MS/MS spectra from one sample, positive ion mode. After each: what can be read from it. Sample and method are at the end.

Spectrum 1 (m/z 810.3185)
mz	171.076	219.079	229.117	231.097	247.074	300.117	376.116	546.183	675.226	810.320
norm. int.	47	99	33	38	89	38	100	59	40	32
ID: Ion formula probably C31H52N7O16S+. Estimated probability 0.66. RT = 171 s.
Ranked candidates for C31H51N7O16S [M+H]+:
CSCCC(NC(=O)C(N)CC(=O)O)C(=O)NC(CCC(=O)O)C(=O)NC(CO)C(=O)NC(C(=O)NC(CCC(=O)O)C(=O)NC(C(=O)O)C(C)C)C(C)O (in silico), p=0.12
not listed, p=0.88
Annotated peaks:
810.320 precursor
171.076 C7H11N2O3+

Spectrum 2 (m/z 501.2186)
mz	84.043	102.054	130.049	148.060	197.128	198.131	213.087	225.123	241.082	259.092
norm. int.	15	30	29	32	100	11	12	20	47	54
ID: Ion C21H33N4O10+, likely [M+H]+ of C21H32N4O10; structure open. Likely class: Polypeptides. Estimated probability 0.89. RT = 171 s.
Ranked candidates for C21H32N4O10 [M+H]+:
CC(C)CC(NC(=O)C1CCC(=O)N1)C(=O)NC(CCC(=O)O)C(=O)NC(CCC(=O)O)C(=O)O (in silico), p=0.08
CCC(C)C(NC(=O)C1CCC(=O)N1)C(=O)NC(CCC(=O)O)C(=O)NC(CCC(=O)O)C(=O)O (in silico), p=0.07
not listed, p=0.85
Annotated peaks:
259.092 C10H15N2O6+
241.082 C10H13N2O5+
225.123 C11H17N2O3+
213.087 C9H13N2O4+
197.128 C10H17N2O2+
148.060 C5H10NO4+
130.049 C5H8NO3+
102.054 C4H8NO2+
84.043 C4H6NO+

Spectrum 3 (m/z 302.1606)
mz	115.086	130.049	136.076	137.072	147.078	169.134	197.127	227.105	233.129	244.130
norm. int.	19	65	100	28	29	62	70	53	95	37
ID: Fragments with one fitting formula: 136.076 C8H10NO+, 130.049 C5H8NO3+, 115.086 C5H11N2O+. Tentative formulas, best first: C15H20N5O2+ 0.10. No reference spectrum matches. RT = 165 s

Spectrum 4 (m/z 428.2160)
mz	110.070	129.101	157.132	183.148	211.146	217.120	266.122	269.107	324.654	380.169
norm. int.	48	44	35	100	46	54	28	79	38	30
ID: No confident formula. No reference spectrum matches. RT = 163 s

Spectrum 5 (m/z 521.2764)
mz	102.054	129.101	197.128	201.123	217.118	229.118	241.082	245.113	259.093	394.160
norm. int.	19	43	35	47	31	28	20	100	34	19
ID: Fragments with one fitting formula: 102.054 C4H8NO2+. No confident formula. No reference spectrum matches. RT = 172 s

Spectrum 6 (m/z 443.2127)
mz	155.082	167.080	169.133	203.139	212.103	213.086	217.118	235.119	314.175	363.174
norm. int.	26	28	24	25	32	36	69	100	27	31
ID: Ion C19H31N4O8+, likely [M+H-H2O]+ of C19H32N4O9; structure open. A better scan would help confirm this. Estimated probability 0.72. RT = 164 s.
Annotated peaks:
363.174 C15H27N2O8+
217.118 C9H17N2O4+
213.086 C9H13N2O4+
203.139 C9H19N2O3+
169.133 C9H17N2O+
167.080 C8H11N2O2+

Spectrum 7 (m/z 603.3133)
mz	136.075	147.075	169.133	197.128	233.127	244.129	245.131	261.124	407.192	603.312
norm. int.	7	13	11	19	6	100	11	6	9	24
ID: Likely CC(C)C(N)C(=O)N1CCCC1C(=O)NC(Cc1ccc(O)cc1)C(=O)N1CCCC1C(=O)NC(CCC(N)=O)C(=O)O or a close isomer (C29H42N6O8, [M+H]+). Likely class: Polypeptides. Estimated probability 0.80. RT = 167 s.
Ranked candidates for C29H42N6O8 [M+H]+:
CC(C)C(N)C(=O)N1CCCC1C(=O)NC(Cc1ccc(O)cc1)C(=O)N1CCCC1C(=O)NC(CCC(N)=O)C(=O)O, p=0.80
not listed, p=0.20
Annotated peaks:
603.312 precursor
244.129 C10H18N3O4+
233.127 C13H17N2O2+
197.128 C10H17N2O2+
169.133 C9H17N2O+
147.075 C5H11N2O3+
136.075 C8H10NO+

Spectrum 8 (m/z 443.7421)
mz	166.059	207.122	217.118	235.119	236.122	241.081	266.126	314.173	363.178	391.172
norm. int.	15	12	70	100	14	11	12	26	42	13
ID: No confident formula. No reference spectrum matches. RT = 161 s

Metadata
Organism or sample type: Staphylococcus aureus
Instrument: impact
Strain: LAC
Time: 3.5 h
Medium: CA-MHB
Method: positive polarity, MS2
Data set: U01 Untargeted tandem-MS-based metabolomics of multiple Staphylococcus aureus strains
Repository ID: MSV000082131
